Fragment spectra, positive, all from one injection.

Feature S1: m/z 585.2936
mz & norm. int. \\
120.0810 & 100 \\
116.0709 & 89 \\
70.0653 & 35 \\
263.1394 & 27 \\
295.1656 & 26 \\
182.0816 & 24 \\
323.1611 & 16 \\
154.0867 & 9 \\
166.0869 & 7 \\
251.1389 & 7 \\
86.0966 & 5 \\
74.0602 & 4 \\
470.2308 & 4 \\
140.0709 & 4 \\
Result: Likely formula C30H40N4O8 ([M+H]+, ion C30H41N4O8+). Likely class: Carboxylic acids and derivatives. Confidence 0.89. Retention 5.3 min.
Assigned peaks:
- 70.0653 C4H8N+
- 74.0602 C3H8NO+
- 86.0966 C5H12N+
- 116.0709 C5H10NO2+
- 120.0810 C8H10N+
- 140.0709 C7H10NO2+
- 154.0867 C8H12NO2+
- 166.0869 C9H12NO2+
- 182.0816 C9H12NO3+
- 251.1389 C13H19N2O3+
- 263.1394 C14H19N2O3+
- 295.1656 C15H23N2O4+
- 323.1611 C16H23N2O5+

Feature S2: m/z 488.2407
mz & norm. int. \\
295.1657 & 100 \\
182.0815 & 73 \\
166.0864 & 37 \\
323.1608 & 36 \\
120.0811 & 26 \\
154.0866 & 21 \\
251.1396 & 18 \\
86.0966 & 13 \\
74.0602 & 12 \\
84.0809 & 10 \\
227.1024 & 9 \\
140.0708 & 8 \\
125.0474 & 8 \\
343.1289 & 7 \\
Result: Small ions: 154.0866 C8H12NO2+, 140.0708 C7H10NO2+, 120.0811 C8H10N+, 86.0966 C5H12N+, 84.0809 C5H10N+, 74.0602 C3H8NO+. Candidate ion formulas, none certain: C25H34N3O7+ (score 0.41, explains 100%). Retention 5.3 min.

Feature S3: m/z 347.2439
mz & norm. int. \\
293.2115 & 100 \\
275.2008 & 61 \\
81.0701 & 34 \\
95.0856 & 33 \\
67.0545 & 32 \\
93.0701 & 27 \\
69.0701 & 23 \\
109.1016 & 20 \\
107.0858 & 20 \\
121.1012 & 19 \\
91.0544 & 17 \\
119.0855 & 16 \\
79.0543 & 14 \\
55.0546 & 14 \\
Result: Likely formula C18H34O6 ([M+H]+, ion C18H35O6+). Likely class: Fatty Acyls. Confidence 0.97. Retention 5.3 min.
Assigned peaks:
- 55.0546 C4H7+
- 67.0545 C5H7+
- 69.0701 C5H9+
- 79.0543 C6H7+
- 81.0701 C6H9+
- 91.0544 C7H7+
- 93.0701 C7H9+
- 95.0856 C7H11+
- 107.0858 C8H11+
- 109.1016 C8H13+
- 119.0855 C9H11+
- 121.1012 C9H13+
- 275.2008 C18H27O2+ loss of H8O4
- 293.2115 C18H29O3+ loss of 3 H2O
Candidates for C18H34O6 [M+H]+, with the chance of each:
- Phloionic acid, O=C(O)CCCCCCCC(O)C(O)CCCCCCCC(=O)O: 0.30
- something else: 0.70

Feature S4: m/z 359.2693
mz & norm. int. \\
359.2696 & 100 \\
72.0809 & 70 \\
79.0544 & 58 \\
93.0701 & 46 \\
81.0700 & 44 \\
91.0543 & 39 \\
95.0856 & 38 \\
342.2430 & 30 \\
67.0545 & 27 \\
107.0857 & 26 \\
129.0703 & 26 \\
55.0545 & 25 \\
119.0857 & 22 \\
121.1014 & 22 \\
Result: Precursor loses NH3 to 342.2430. Candidate ion formulas, none certain: C22H35N2O2+ (score 0.79, explains 100%). The first would be C22H34N2O2 as [M+H]+. Assuming C22H35N2O2+: main product ions: 342.2430 C22H32NO2+, 129.0703 C10H9+, 121.1014 C9H13+, 119.0857 C9H11+, 107.0857 C8H11+, 95.0856 C7H11+, 93.0701 C7H9+, 91.0543 C7H7+, 81.0700 C6H9+, 79.0544 C6H7+, 72.0809 C4H10N+, 67.0545 C5H7+, 55.0545 C4H7+. Retention 5.3 min.

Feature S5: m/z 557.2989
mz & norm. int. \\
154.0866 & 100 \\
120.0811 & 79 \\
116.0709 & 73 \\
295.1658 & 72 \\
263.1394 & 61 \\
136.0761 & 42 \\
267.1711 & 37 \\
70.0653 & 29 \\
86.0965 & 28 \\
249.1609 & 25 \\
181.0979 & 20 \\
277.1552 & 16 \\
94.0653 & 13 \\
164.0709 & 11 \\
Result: Likely formula C29H40N4O7 ([M+H]+, ion C29H41N4O7+). Confidence 0.86. Retention 5.3 min.
Assigned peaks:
- 70.0653 C4H8N+
- 86.0965 C5H12N+
- 94.0653 C6H8N+
- 116.0709 C5H10NO2+
- 120.0811 C8H10N+
- 136.0761 C8H10NO+
- 154.0866 C8H12NO2+
- 164.0709 C9H10NO2+
- 181.0979 C9H13N2O2+
- 249.1609 C14H21N2O2+
- 263.1394 C14H19N2O3+
- 267.1711 C14H23N2O3+
- 277.1552 C15H21N2O3+
- 295.1658 C15H23N2O4+

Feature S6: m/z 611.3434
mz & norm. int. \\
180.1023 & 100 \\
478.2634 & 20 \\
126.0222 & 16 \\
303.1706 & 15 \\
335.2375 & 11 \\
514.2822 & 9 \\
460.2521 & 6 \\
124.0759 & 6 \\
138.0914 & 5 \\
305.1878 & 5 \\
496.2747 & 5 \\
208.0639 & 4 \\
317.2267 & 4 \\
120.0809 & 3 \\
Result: Small ions: 138.0914 C8H12NO+, 124.0759 C7H10NO+. Retention 5.3 min.

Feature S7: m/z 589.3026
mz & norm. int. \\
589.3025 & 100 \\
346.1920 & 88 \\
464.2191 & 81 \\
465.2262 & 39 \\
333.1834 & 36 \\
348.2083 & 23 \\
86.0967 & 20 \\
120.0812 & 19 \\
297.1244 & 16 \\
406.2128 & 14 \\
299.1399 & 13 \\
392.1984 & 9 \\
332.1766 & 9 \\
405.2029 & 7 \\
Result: Likely formula C33H40N4O6 ([M+H]+, ion C33H41N4O6+). Likely class: Tetrapyrroles and derivatives. Confidence 0.82. Retention 5.3 min.
Assigned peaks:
- 86.0967 C5H12N+
- 120.0812 C8H10N+
- 297.1244 C17H17N2O3+
- 299.1399 C17H19N2O3+
- 332.1766 C21H22N3O+
- 333.1834 C21H23N3O+•
- 346.1920 C22H24N3O+
- 348.2083 C22H26N3O+
- 392.1984 C23H26N3O3+
- 405.2029 C21H29N2O6+
- 406.2128 C24H28N3O3+
- 464.2191 C26H30N3O5+
- 589.3025 C33H41N4O6+ precursor
Candidates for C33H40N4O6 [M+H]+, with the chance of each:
- CC=C1C(=CC2=NC(=Cc3[nH]c(CC4NC(=O)C(CC)=C4C)c(C)c3CCC(=O)O)C(CCC(=O)O)=C2C)NC(=O)C1C (in silico): 0.10
- something else: 0.90

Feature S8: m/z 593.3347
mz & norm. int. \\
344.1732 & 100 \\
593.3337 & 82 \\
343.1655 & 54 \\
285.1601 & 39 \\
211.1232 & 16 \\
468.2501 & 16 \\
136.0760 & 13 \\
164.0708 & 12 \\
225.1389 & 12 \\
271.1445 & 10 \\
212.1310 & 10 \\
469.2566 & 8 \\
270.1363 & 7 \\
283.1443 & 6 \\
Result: Likely formula C33H44N4O6 ([M+H]+, ion C33H45N4O6+). Likely class: Tetrapyrroles and derivatives. Confidence 0.74. Retention 5.3 min.
Assigned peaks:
- 136.0760 C8H10NO+
- 164.0708 C9H10NO2+
- 211.1232 C14H15N2+
- 225.1389 C15H17N2+
- 271.1445 C16H19N2O2+
- 283.1443 C17H19N2O2+
- 285.1601 C17H21N2O2+
- 343.1655 C19H23N2O4+
- 344.1732 C19H24N2O4+•
- 468.2501 C26H34N3O5+
- 593.3337 C33H45N4O6+ precursor
Candidates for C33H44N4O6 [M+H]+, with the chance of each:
- CCC1=C(C)C(CC2=NC(=Cc3[nH]c(CC4NC(=O)C(C)C4CC)c(C)c3CCC(=O)O)C(CCC(=O)O)=C2C)NC1=O (in silico): 0.17
- something else: 0.83

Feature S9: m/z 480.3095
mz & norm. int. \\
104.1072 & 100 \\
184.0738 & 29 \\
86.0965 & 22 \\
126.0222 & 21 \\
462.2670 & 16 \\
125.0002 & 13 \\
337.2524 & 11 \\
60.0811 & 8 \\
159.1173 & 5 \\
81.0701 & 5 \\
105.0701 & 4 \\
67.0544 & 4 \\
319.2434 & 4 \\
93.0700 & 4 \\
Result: Probably LPC 15:1, C23H46NO7P, as [M+H]+. Confidence 0.88. Retention 5.4 min.
Assigned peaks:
- 60.0811 C3H10N+
- 67.0544 C5H7+
- 81.0701 C6H9+
- 86.0965 C5H12N+
- 104.1072 C5H14NO+
- 105.0701 C8H9+
- 125.0002 C2H6O4P+
- 159.1173 C12H15+
- 184.0738 C5H15NO4P+

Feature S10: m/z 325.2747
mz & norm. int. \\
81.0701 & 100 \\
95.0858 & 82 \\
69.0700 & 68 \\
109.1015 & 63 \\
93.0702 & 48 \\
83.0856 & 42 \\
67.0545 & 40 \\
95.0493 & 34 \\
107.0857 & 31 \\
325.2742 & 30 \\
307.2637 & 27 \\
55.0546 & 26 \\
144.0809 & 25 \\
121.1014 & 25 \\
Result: Precursor loses H2O to 307.2637. Small ions: 121.1014 C9H13+, 109.1015 C8H13+, 107.0857 C8H11+, 95.0858 C7H11+, 95.0493 C6H7O+, 93.0702 C7H9+, 83.0856 C6H11+, 81.0701 C6H9+, 69.0700 C5H9+, 67.0545 C5H7+, 55.0546 C4H7+. Retention 5.4 min.

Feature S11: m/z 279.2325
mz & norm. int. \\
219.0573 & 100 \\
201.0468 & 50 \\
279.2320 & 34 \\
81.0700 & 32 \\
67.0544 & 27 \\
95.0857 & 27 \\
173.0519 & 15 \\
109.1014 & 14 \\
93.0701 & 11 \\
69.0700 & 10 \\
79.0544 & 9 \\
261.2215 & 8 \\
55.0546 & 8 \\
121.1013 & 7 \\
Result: Composition C18H31O2+; not identified further. Retention 5.4 min.

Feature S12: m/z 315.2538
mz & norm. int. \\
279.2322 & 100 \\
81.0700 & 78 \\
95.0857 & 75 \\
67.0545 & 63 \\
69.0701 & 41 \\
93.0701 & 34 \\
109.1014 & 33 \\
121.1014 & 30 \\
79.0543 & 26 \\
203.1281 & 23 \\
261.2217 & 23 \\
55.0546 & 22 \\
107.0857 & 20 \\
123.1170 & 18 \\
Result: A weak lead: FA 18:1;O2, C18H34O4, [M+H]+. Confidence 0.55. Retention 5.4 min.
Assigned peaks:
- 55.0546 C4H7+
- 67.0545 C5H7+
- 69.0701 C5H9+
- 79.0543 C6H7+
- 81.0700 C6H9+
- 93.0701 C7H9+
- 95.0857 C7H11+
- 107.0857 C8H11+
- 109.1014 C8H13+
- 121.1014 C9H13+
- 123.1170 C9H15+
- 203.1281 C10H19O4+
- 261.2217 C18H29O+ loss of 3 H2O
- 279.2322 C18H31O2+ loss of 2 H2O

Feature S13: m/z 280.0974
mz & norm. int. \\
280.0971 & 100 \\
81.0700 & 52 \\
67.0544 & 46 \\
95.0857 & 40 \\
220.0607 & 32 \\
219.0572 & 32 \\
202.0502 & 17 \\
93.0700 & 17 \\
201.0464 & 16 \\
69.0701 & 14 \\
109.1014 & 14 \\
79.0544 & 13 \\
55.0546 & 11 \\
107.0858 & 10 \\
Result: Precursor loses C6H6 to 202.0502. Small ions: 95.0857 C7H11+, 93.0700 C7H9+, 81.0700 C6H9+, 79.0544 C6H7+, 69.0701 C5H9+, 67.0544 C5H7+, 55.0546 C4H7+. Candidate ion formulas, none certain: C17H14NO3+ (score 0.48, explains 64%). Retention 5.4 min.

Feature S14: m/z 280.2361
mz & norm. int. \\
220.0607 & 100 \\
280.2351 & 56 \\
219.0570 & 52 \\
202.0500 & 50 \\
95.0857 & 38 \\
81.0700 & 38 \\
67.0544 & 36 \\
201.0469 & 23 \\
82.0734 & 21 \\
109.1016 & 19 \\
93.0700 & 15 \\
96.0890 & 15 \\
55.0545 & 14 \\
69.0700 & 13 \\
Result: Ion formula probably C18H31O2+. The selected precursor is its M+1 isotope peak. Retention 5.4 min.

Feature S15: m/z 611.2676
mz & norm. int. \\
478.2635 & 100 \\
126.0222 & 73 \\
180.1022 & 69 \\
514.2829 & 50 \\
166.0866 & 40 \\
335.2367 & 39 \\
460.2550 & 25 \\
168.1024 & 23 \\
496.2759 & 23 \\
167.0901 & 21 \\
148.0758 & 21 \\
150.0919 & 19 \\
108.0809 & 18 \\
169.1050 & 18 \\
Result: Likely formula C26H43NO10S2 ([M+NH4]+, ion C26H47N2O10S2+). Confidence 0.81. Retention 5.5 min.
Assigned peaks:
- 108.0809 C7H10N+
- 126.0222 C2H8NO3S+
- 148.0758 C9H10NO+
- 150.0919 C9H12NO+
- 166.0866 C9H12NO2+
- 167.0901 C10H15S+
- 168.1024 C9H14NO2+
- 169.1050 C10H17S+
- 180.1022 C10H14NO2+
- 496.2759 C23H46NO6S2+
- 514.2829 C26H44NO7S+ loss of H3NO3S
Candidates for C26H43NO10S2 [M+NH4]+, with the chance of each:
- CC(CCC(=O)NCCS(=O)(=O)O)C1CCC2C3C(=O)CC4CC(OS(=O)(=O)O)CCC4(C)C3CC(O)C12C (in silico): 0.06
- CC(CCC(=O)NCCS(=O)(=O)O)C1CCC2C3C(OS(=O)(=O)O)CC4CC(=O)CCC4(C)C3CC(O)C12C (in silico): 0.04
- something else: 0.90

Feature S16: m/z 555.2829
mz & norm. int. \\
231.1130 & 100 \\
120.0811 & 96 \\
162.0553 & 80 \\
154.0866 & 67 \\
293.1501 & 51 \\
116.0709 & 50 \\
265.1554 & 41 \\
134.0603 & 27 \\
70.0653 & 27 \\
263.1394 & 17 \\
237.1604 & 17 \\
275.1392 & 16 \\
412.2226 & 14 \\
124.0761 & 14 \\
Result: Ion formula probably C29H39N4O7+. Confidence 0.56. Retention 5.5 min.
Assigned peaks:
- 70.0653 C4H8N+
- 116.0709 C5H10NO2+
- 120.0811 C8H10N+
- 124.0761 C7H10NO+
- 134.0603 C8H8NO+
- 154.0866 C8H12NO2+
- 162.0553 C9H8NO2+
- 231.1130 C13H15N2O2+
- 237.1604 C13H21N2O2+
- 263.1394 C14H19N2O3+
- 265.1554 C14H21N2O3+
- 275.1392 C15H19N2O3+
- 293.1501 C15H21N2O4+
- 412.2226 C23H30N3O4+

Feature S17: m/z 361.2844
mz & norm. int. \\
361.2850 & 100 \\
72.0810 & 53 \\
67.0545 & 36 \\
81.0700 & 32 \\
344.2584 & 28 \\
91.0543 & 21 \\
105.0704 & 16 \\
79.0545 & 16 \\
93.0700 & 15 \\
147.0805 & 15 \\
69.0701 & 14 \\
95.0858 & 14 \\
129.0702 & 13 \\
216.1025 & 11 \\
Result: Ion formula probably C22H37N2O2+. Confidence 0.52. Retention 5.5 min.
Assigned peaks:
- 67.0545 C5H7+
- 69.0701 C5H9+
- 72.0810 C4H10N+
- 79.0545 C6H7+
- 81.0700 C6H9+
- 91.0543 C7H7+
- 93.0700 C7H9+
- 95.0858 C7H11+
- 105.0704 C8H9+
- 129.0702 C10H9+
- 147.0805 C10H11O+
- 344.2584 C22H34NO2+ loss of NH3
- 361.2850 C22H37N2O2+ precursor

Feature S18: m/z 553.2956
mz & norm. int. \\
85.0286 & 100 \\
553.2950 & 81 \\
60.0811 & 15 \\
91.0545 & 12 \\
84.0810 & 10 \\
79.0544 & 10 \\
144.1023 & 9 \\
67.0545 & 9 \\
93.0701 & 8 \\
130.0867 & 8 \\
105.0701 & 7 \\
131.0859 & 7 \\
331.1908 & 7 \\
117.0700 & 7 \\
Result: Candidate ion formulas, none certain: C28H45N2O7S+ (score 0.59, explains 100%). Assuming C28H45N2O7S+: assigned ions: 331.1908 C20H27O4+, 144.1023 C7H14NO2+, 131.0859 C10H11+, 130.0867 C6H12NO2+, 117.0700 C9H9+, 105.0701 C8H9+, 93.0701 C7H9+, 91.0545 C7H7+, 85.0286 C4H5O2+, 84.0810 C5H10N+, 79.0544 C6H7+, 67.0545 C5H7+, 60.0811 C3H10N+. Retention 5.5 min.

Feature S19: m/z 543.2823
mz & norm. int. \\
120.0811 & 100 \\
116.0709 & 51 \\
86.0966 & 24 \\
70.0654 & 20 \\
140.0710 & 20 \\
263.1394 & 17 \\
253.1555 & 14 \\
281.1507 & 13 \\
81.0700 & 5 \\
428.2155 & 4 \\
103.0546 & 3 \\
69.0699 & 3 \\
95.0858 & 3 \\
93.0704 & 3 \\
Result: Small ions: 140.0710 C7H10NO2+, 120.0811 C8H10N+, 116.0709 C5H10NO2+, 86.0966 C5H12N+, 70.0654 C4H8N+. Candidate ion formulas, none certain: C28H39N4O7+ (score 0.18, explains 97%). Retention 5.6 min.

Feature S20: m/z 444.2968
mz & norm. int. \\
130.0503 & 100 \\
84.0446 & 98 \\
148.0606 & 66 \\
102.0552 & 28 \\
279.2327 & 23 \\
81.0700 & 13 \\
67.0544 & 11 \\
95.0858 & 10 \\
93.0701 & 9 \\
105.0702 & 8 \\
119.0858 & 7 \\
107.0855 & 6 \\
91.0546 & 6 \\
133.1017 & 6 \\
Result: [M+H]+ of C23H41NO7; a weak lead is 2-(17-carboxyheptadecanoylamino)pentanedioic acid, O=C(O)CCCCCCCCCCCCCCCCC(=O)NC(CCC(=O)O)C(=O)O or something close to it. Likely class: Carboxylic acids and derivatives. Confidence 0.52. Retention 5.6 min.
Assigned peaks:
- 67.0544 C5H7+
- 81.0700 C6H9+
- 84.0446 C4H6NO+
- 91.0546 C7H7+
- 93.0701 C7H9+
- 95.0858 C7H11+
- 102.0552 C4H8NO2+
- 105.0702 C8H9+
- 107.0855 C8H11+
- 119.0858 C9H11+
- 130.0503 C5H8NO3+
- 133.1017 C10H13+
- 148.0606 C5H10NO4+
- 279.2327 C18H31O2+
Candidates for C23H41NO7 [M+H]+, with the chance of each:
- 2-(17-carboxyheptadecanoylamino)pentanedioic acid, O=C(O)CCCCCCCCCCCCCCCCC(=O)NC(CCC(=O)O)C(=O)O: 0.17
- O=C(O)CCC(NC(=O)CCCCCCCC1OC1CCCCCCCCO)C(=O)O (in silico): 0.05
- CCCCCCC(O)CC1OC1CCCCCCCC(=O)NC(CCC(=O)O)C(=O)O (in silico): 0.04
- something else: 0.74

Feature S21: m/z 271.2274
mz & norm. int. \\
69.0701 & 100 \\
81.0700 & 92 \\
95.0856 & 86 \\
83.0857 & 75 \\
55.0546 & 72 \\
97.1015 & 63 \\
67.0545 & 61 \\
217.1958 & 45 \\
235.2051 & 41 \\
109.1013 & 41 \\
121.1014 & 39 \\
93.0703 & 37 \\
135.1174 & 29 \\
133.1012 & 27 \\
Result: Composition C16H31O3+; not identified further. Likely class: Fatty Acyls. Confidence 1.00. Retention 5.6 min.
Assigned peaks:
- 55.0546 C4H7+
- 67.0545 C5H7+
- 69.0701 C5H9+
- 81.0700 C6H9+
- 83.0857 C6H11+
- 93.0703 C7H9+
- 95.0856 C7H11+
- 97.1015 C7H13+
- 109.1013 C8H13+
- 121.1014 C9H13+
- 133.1012 C10H13+
- 135.1174 C10H15+
- 217.1958 C16H25+ loss of 3 H2O
- 235.2051 C16H27O+ loss of 2 H2O

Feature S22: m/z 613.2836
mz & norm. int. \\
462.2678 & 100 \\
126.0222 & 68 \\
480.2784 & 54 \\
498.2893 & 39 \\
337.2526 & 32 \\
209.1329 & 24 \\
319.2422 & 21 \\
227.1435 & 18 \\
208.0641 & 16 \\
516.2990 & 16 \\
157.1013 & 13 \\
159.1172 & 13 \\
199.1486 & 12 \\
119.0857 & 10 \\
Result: Composition C26H49N2O10S2+; not identified further. Likely class: Steroids and steroid derivatives. Confidence 0.97. Retention 5.6 min.
Assigned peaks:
- 119.0857 C9H11+
- 126.0222 C2H8NO3S+
- 157.1013 C12H13+
- 159.1172 C12H15+
- 199.1486 C15H19+
- 208.0641 C7H14NO4S+
- 227.1435 C16H19O+
- 516.2990 C26H46NO7S+ loss of H3NO3S

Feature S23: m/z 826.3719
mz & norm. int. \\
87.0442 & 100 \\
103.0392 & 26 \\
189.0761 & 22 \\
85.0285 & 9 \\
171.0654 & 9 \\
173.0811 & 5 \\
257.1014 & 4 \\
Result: Small ions: 103.0392 C4H7O3+, 87.0442 C4H7O2+, 85.0285 C4H5O2+. Retention 5.6 min.

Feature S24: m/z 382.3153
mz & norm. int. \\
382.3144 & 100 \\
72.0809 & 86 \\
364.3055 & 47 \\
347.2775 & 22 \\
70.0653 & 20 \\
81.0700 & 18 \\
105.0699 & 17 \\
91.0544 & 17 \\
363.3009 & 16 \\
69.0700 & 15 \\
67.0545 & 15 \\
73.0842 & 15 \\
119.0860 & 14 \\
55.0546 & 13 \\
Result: Composition C22H41N2O3+; not identified further. The selected precursor is its M+1 isotope peak. Confidence 0.91. Retention 5.7 min.

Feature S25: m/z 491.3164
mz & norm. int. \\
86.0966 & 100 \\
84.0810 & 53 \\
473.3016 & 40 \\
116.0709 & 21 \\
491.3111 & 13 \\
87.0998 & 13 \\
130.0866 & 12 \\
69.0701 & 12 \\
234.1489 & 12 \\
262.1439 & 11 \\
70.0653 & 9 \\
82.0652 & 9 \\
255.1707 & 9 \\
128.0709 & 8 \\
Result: Small ions: 130.0866 C6H12NO2+, 128.0709 C6H10NO2+, 116.0709 C5H10NO2+, 86.0966 C5H12N+, 84.0810 C5H10N+, 82.0652 C5H8N+, 70.0653 C4H8N+, 69.0701 C5H9+. Retention 5.7 min.

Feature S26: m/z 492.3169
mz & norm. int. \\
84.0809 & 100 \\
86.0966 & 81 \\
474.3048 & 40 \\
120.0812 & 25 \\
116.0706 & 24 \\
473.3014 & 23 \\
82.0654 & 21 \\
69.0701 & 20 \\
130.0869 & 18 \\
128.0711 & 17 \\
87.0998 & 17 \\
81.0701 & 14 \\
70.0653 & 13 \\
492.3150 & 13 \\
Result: Ion formula probably C24H46NO9+. The call may need more than this one scan. Confidence 0.58. Retention 5.7 min.
Assigned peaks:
- 69.0701 C5H9+
- 81.0701 C6H9+
- 492.3150 C24H46NO9+ precursor

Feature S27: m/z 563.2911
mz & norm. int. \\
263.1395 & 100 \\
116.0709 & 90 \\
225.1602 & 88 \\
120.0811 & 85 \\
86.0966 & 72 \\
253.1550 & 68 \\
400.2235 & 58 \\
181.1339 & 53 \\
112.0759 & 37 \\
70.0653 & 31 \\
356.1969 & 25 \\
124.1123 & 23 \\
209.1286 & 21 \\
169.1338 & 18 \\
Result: Likely formula C28H42N4O6S ([M+H]+, ion C28H43N4O6S+). Confidence 0.85. Retention 5.7 min.
Assigned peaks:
- 70.0653 C4H8N+
- 86.0966 C5H12N+
- 112.0759 C6H10NO+
- 116.0709 C5H10NO2+
- 120.0811 C8H10N+
- 124.1123 C8H14N+
- 169.1338 C9H17N2O+
- 181.1339 C10H17N2O+
- 209.1286 C11H17N2O2+
- 225.1602 C12H21N2O2+
- 253.1550 C13H21N2O3+
- 263.1395 C14H19N2O3+
- 356.1969 C20H26N3O3+
- 400.2235 C22H30N3O4+

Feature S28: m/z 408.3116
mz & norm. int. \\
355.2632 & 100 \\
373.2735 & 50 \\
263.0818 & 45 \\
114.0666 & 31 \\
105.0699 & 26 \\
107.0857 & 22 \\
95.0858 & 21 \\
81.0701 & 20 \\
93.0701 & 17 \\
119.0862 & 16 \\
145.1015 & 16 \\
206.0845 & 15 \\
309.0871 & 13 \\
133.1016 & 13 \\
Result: Likely formula C24H38O4 ([M+NH4]+, ion C24H42NO4+). Likely class: Steroids and steroid derivatives. Confidence 0.85. Retention 5.7 min.
Assigned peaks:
- 81.0701 C6H9+
- 93.0701 C7H9+
- 95.0858 C7H11+
- 105.0699 C8H9+
- 107.0857 C8H11+
- 119.0862 C9H11+
- 133.1016 C10H13+
- 145.1015 C11H13+
- 355.2632 C24H35O2+ loss of 2 H2O + NH3
- 373.2735 C24H37O3+ loss of H2O + NH3
Candidates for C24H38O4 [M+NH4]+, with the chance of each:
- Apocholic acid, CC(CCC(=O)O)C1CCC2=C3CCC4CC(O)CCC4(C)C3CC(O)C21C: 0.45
- 7alpha,12alpha-Dihydroxy-5beta-chol-2-en-24-oic Acid, CC(CCC(=O)O)C1CCC2C3C(O)CC4CC=CCC4(C)C3CC(O)C12C: 0.07
- something else: 0.48

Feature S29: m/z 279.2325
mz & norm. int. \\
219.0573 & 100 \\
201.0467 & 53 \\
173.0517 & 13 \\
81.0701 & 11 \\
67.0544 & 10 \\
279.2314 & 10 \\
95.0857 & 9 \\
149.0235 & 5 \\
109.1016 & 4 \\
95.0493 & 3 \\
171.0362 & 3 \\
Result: Composition C18H31O2+; not identified further. Retention 5.8 min.

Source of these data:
Source: Mus musculus
Mass spectrometer: Q Exactive
This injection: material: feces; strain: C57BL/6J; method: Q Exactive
Dataset: Hyperglycemic Gut Antibiotic Resilience
MassIVE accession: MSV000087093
